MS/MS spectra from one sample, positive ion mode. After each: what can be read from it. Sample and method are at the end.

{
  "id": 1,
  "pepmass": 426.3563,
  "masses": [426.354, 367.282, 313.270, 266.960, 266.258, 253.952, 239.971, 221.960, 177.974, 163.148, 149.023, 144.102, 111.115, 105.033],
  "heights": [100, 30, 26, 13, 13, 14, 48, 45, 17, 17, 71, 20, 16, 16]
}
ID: The ion is C25H48NO4+. A better scan would help confirm this. tR 9.5 min.

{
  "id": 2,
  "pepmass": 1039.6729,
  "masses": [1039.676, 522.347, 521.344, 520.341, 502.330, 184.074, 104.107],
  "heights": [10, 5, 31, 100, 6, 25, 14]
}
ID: Best ion formula, uncertain: C52H101N2O14P2+. Some main peaks are unassigned, so the spectrum may be mixed. tR 8.5 min.

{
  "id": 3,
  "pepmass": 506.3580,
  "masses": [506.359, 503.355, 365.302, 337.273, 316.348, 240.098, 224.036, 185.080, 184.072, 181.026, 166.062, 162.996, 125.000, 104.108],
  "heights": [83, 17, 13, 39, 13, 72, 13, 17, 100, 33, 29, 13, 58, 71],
  "assignment": ["C26H53NO6P+ precursor", "", "C23H41O3+", "C21H37O3+", "", "C8H19NO5P+", "", "", "C5H15NO4P+", "", "C5H13NO3P+", "", "C2H6O4P+", "C5H14NO+"]
}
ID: The ion is C26H53NO6P+. Estimated probability 0.99. tR 9.2 min.

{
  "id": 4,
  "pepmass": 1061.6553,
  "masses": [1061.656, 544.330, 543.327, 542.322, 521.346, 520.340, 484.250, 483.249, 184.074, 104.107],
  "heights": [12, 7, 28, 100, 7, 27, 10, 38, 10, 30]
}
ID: Best ion formula, uncertain: C52H100N2NaO14P2+. Some main peaks are unassigned, so the spectrum may be mixed. tR 8.5 min.

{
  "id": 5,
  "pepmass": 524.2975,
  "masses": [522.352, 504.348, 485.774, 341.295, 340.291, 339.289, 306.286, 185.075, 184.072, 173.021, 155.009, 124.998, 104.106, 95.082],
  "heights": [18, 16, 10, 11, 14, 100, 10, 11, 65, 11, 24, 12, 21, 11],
  "assignment": ["", "", "", "", "", "C21H39O3+", "", "", "C5H15NO4P+", "C3H10O6P+", "C3H8O5P+", "C2H6O4P+", "C5H14NO+", ""]
}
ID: Likely the lipid LPS 18:1 (C24H46NO9P, [M+H]+). Estimated probability 0.89. tR 9.1 min.

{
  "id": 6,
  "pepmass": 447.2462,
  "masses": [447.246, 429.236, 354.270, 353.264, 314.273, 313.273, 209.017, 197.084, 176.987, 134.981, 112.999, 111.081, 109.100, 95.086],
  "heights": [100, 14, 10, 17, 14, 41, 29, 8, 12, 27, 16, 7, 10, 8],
  "assignment": ["C20H41NaO7P+ precursor", "C20H39NaO6P+ loss of H2O", "", "C19H38NaO4+ loss of CH3O3P", "", "C19H37O3+", "C4H11NaO6P+", "", "", "CH5NaO4P+", "", "C7H11O+", "", "C7H11+"]
}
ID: Likely formula C20H41O7P ([M+Na]+, ion C20H41NaO7P+). Another ion of the same compound would help confirm this. Estimated probability 0.71. tR 9.8 min.

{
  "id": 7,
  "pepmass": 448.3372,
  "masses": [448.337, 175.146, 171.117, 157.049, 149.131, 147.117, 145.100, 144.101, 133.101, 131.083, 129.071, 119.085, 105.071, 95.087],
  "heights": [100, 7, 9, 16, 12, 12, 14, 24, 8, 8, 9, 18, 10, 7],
  "assignment": ["C27H46NO4+ precursor", "C13H19+", "C13H15+", "C7H9O4+", "C11H17+", "C11H15+", "C11H13+", "C7H14NO2+", "C10H13+", "", "C10H9+", "C9H11+", "C8H9+", "C7H11+"]
}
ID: The ion is C27H46NO4+. A better scan would help confirm this. Estimated probability 0.94. tR 9.0 min.

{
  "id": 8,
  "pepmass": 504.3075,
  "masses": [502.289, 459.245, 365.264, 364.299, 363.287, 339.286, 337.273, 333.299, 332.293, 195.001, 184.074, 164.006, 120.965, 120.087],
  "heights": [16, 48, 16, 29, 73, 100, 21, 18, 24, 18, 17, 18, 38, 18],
  "assignment": ["", "C23H40O7P+ loss of C2H7N", "C22H37O4+", "C19H43NO3P+", "C23H39O3+", "C21H39O3+", "C21H37O3+", "C19H41O4+", "C22H38NO+", "", "", "", "", ""]
}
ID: Best ion formula, uncertain: C25H47NO7P+. Estimated probability 0.59. tR 8.8 min.

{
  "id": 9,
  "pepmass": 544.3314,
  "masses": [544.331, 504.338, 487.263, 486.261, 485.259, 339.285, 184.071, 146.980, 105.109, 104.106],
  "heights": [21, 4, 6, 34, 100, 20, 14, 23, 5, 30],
  "assignment": ["C26H52NNaO7P+ precursor", "", "", "", "C23H43NaO7P+ loss of C3H9N", "", "", "C2H5NaO4P+", "", "C5H14NO+"]
}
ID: Likely the lipid LPC 18:1 (C26H52NO7P, [M+Na]+). A better scan would help confirm this. Estimated probability 0.90. tR 8.9 min.

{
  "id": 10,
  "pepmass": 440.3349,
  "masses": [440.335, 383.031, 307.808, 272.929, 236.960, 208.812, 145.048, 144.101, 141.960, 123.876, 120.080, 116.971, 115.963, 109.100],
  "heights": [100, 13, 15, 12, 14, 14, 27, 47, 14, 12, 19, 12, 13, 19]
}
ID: Best ion formula, uncertain: C25H46NO5+. Some main peaks are unassigned, so the spectrum may be mixed. tR 8.1 min.

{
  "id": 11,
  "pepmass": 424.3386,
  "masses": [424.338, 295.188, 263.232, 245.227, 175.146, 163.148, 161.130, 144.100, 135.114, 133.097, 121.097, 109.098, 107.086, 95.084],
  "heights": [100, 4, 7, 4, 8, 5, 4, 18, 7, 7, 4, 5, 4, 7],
  "assignment": ["C25H46NO4+ precursor", "C17H27O4+", "", "C18H29+", "C13H19+", "C12H19+", "", "C7H14NO2+", "", "", "", "", "C8H11+", "C7H11+"]
}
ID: Best ion formula, uncertain: C25H46NO4+. Estimated probability 0.59. tR 8.9 min.

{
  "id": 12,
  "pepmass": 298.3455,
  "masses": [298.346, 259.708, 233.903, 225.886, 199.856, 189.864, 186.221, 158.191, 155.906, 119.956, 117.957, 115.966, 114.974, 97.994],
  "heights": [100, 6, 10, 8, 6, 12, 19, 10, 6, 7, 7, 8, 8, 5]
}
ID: Best ion formula, uncertain: C20H44N+. tR 9.3 min.

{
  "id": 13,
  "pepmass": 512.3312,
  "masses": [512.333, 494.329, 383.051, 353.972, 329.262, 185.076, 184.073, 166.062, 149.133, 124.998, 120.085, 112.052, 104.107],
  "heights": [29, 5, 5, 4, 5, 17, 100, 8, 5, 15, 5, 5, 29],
  "assignment": ["C24H51NO8P+ precursor", "", "", "", "", "", "C5H15NO4P+", "C5H13NO3P+", "C11H17+", "C2H6O4P+", "", "", "C5H14NO+"]
}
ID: Best ion formula, uncertain: C24H51NO8P+. Estimated probability 0.52. tR 8.1 min.

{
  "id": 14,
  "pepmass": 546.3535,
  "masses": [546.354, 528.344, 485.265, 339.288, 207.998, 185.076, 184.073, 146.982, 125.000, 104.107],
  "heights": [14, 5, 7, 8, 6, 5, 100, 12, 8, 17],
  "assignment": ["C28H53NO7P+ precursor", "C28H51NO6P+ loss of H2O", "", "C21H39O3+", "C5H7NO6P+", "", "C5H15NO4P+", "C4H4O4P+", "C2H6O4P+", "C5H14NO+"]
}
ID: A weak lead: LPC 20:3, C28H52NO7P, [M+H]+. Estimated probability 0.50. tR 8.8 min.

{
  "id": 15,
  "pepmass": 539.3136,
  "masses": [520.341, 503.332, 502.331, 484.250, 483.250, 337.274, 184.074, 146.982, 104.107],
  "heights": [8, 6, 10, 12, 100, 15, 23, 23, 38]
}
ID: Losses from the precursor: C4H8 to 483.250. By mass alone: 104.107 C5H14NO+. Formula: undetermined. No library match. tR 8.5 min.

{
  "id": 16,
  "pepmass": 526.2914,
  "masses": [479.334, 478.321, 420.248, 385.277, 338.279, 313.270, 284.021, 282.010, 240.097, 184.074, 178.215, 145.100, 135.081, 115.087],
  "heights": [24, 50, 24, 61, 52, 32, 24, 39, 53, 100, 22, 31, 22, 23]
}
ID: Best ion formula, uncertain: C27H45NO7P+. A better scan would help confirm this. tR 8.6 min.

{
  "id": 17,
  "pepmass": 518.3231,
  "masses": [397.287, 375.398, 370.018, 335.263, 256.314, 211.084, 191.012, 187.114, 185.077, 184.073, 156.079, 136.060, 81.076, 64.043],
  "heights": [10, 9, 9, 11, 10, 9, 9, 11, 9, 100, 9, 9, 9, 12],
  "assignment": ["C23H42O3P+", "", "", "", "", "", "", "", "", "C5H15NO4P+", "", "C4H10NO4+", "", ""]
}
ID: Best ion formula, uncertain: C26H49NO7P+. Class: Glycerophospholipids. Estimated probability 0.54. tR 8.0 min.

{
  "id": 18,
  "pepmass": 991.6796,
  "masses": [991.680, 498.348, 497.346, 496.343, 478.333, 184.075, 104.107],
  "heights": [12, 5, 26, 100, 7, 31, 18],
  "assignment": ["C48H101N2O14P2+ precursor", "", "", "", "", "C12H10NO+", "C5H14NO+"]
}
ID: Best ion formula, uncertain: C48H101N2O14P2+. A better scan would help confirm this. Estimated probability 0.82. tR 8.7 min.

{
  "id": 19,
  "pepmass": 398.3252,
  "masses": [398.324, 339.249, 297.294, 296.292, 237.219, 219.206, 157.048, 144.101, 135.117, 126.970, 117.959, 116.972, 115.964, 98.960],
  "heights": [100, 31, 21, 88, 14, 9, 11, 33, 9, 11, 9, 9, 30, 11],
  "assignment": ["C23H44NO4+ precursor", "C20H35O4+ loss of C3H9N", "", "C19H38NO+", "C16H29O+", "", "C7H9O4+", "C7H14NO2+", "C10H15+", "", "", "", "", ""]
}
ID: Best ion formula, uncertain: C23H44NO4+. Estimated probability 0.54. tR 8.6 min.

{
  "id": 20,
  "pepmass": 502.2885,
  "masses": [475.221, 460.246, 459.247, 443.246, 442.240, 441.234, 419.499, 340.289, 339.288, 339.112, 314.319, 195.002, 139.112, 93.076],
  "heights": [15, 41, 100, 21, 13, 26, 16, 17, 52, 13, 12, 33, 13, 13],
  "assignment": ["", "C20H40NNaO7P+ loss of C3H6", "C21H41NaO7P+ loss of C2H5N", "", "", "C21H39NaO6P+ loss of C2H7NO", "", "", "", "", "", "C3H9NaO6P+", "C9H15O+", ""]
}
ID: Likely the lipid LPE 18:1 (C23H46NO7P, [M+Na]+). Estimated probability 0.70. tR 8.9 min.

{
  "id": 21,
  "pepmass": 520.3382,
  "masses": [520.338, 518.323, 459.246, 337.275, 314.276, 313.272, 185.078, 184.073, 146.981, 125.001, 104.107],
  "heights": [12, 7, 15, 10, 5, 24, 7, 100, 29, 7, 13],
  "assignment": ["C26H51NO7P+ precursor", "", "", "", "", "C19H37O3+", "", "C5H15NO4P+", "", "C2H6O4P+", "C5H14NO+"]
}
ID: Likely formula C26H50NO7P ([M+H]+, ion C26H51NO7P+). Estimated probability 0.97. tR 8.6 min.

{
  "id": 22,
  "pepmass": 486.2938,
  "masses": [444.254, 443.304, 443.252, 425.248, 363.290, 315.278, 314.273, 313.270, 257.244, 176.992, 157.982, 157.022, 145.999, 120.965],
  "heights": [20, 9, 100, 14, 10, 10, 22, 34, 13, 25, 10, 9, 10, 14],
  "assignment": ["", "", "C21H41NaO6P+ loss of C2H5N", "", "", "", "", "C19H37O3+", "C16H33O2+", "", "", "", "", ""]
}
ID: A weak lead: LPE O-18:2, C23H46NO6P, [M+Na]+. Estimated probability 0.59. tR 9.1 min.

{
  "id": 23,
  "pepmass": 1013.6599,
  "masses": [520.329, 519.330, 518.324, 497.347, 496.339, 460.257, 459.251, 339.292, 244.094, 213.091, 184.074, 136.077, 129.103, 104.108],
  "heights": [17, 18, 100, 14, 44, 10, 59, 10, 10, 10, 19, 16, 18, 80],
  "assignment": ["", "", "", "", "", "", "", "", "", "", "", "", "", "C5H14NO+"]
}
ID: Best ion formula, uncertain: C48H100N2NaO14P2+. Another ion of the same compound would help confirm this. Estimated probability 0.80. tR 8.7 min.

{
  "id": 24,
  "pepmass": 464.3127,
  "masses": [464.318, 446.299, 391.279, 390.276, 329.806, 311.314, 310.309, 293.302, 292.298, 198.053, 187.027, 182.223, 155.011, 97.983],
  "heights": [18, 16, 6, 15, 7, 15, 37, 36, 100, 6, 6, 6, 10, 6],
  "assignment": ["C23H47NO6P+ precursor", "C23H45NO5P+ loss of H2O", "", "C20H41NO4P+ loss of C3H6O2", "", "", "C20H40NO+", "", "C20H38N+", "", "", "", "", ""]
}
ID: Likely formula C23H46NO6P ([M+H]+, ion C23H47NO6P+). Estimated probability 0.92. tR 9.1 min.
Candidates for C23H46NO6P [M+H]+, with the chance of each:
  CCCCCC=CCC=CCCCCCCCCNCCOP(=O)(O)OCC(O)CO (in silico), p=14%
  not listed, p=86%

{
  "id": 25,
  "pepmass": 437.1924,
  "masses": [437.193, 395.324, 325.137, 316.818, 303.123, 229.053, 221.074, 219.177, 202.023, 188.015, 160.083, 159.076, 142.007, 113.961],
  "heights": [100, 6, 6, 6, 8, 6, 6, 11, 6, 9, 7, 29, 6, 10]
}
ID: Best ion formula, uncertain: C24H30NaO6+. A better scan would help confirm this. tR 7.9 min.

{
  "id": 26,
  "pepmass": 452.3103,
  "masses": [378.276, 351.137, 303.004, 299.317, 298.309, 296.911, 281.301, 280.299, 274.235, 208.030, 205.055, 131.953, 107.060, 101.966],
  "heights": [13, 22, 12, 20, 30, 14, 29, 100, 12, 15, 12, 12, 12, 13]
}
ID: The ion is C22H47NO6P+. A better scan would help confirm this. Some main peaks are unassigned, so the spectrum may be mixed. tR 9.2 min.

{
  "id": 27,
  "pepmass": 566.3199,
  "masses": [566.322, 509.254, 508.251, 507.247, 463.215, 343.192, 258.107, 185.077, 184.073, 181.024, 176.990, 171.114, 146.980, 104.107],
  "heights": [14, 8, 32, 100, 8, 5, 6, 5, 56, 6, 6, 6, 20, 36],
  "assignment": ["C28H50NNaO7P+ precursor", "", "", "C25H41NaO7P+ loss of C3H9N", "", "", "", "", "", "", "", "", "C2H5NaO4P+", "C5H14NO+"]
}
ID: Likely the lipid LPC 20:4 (C28H50NO7P, [M+Na]+). Estimated probability 0.89. tR 8.6 min.

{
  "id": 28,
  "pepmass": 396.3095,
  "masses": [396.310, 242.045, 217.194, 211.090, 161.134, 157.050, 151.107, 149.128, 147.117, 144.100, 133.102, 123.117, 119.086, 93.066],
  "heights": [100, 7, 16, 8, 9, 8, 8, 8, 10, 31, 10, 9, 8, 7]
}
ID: Best ion formula, uncertain: C23H42NO4+. tR 8.2 min.

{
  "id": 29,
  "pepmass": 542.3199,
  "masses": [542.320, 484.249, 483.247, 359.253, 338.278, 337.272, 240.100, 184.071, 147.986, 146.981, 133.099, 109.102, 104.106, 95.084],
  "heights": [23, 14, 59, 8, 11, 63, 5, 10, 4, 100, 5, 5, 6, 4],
  "assignment": ["C26H50NNaO7P+ precursor", "", "C23H41NaO7P+ loss of C3H9N", "C21H36NaO3+", "", "", "", "", "", "C2H5NaO4P+", "", "C8H13+", "C5H14NO+", ""]
}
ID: Likely formula C26H50NO7P ([M+Na]+, ion C26H50NNaO7P+). Estimated probability 0.98. tR 8.4 min.

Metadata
Source: Homo sapiens
Acquired on: maXis
Preparation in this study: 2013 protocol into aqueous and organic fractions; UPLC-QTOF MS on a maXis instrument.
Method: aqueous extract, maXis
Material: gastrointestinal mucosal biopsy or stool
Data set: Human dataset
Tags: Human, Gastrointestinal tract
